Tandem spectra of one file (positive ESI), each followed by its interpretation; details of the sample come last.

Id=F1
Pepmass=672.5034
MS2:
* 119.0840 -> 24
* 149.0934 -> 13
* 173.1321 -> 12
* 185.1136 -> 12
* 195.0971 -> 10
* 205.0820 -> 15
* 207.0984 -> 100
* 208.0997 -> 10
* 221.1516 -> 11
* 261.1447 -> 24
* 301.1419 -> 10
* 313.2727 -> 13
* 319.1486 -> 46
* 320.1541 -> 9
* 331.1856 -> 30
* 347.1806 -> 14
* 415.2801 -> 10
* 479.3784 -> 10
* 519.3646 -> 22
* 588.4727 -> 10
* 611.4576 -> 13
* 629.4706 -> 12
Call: By mass alone: 173.1321 C13H17+. Formula: undetermined. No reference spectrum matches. Eluted at 9.9 min.

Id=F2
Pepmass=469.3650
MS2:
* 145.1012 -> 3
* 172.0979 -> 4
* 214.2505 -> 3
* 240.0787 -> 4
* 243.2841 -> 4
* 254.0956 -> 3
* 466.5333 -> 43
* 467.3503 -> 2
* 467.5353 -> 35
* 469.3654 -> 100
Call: Composition C29H50NaO3+; not identified further. Another ion of the same compound would help confirm this. Eluted at 10.5 min.

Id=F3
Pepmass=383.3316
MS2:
* 105.0696 -> 16 = C8H9+
* 119.0858 -> 17 = C9H11+
* 131.0848 -> 18 = C10H11+
* 133.1004 -> 13 = C10H13+
* 145.1009 -> 20 = C11H13+
* 147.1174 -> 27 = C11H15+
* 157.1018 -> 23 = C12H13+
* 159.1166 -> 39 = C12H15+
* 160.1222 -> 14
* 173.1301 -> 23
* 177.1275 -> 14 = C12H17O+
* 185.1331 -> 15 = C14H17+
* 187.1491 -> 14 = C14H19+
* 199.1474 -> 15 = C15H19+
* 213.1670 -> 13
* 271.2431 -> 12 = C20H31+
* 325.2962 -> 13
* 355.3341 -> 15 = C26H43+
* 365.3199 -> 33 = C27H41+
* 367.3363 -> 44
* 368.3363 -> 20
* 383.3294 -> 100 = C27H43O+ (precursor)
Call: Composition C27H43O+; not identified further. (p = 0.96). Eluted at 9.5 min.

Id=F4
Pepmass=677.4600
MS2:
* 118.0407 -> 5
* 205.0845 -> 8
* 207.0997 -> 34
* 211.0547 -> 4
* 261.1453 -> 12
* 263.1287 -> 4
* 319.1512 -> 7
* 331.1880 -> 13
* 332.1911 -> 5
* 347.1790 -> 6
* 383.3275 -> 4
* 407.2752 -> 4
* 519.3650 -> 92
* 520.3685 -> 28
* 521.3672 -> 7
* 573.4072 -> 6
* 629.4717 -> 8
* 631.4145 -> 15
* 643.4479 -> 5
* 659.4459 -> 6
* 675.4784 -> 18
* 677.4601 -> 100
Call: Losses from the precursor: C2H6O to 631.4145. Formula: undetermined. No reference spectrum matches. Eluted at 9.9 min.

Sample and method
Species: Cyanobacteria
Mass spectrometer: maXis
Data set: Cyanobacteria Plate 32 33 34
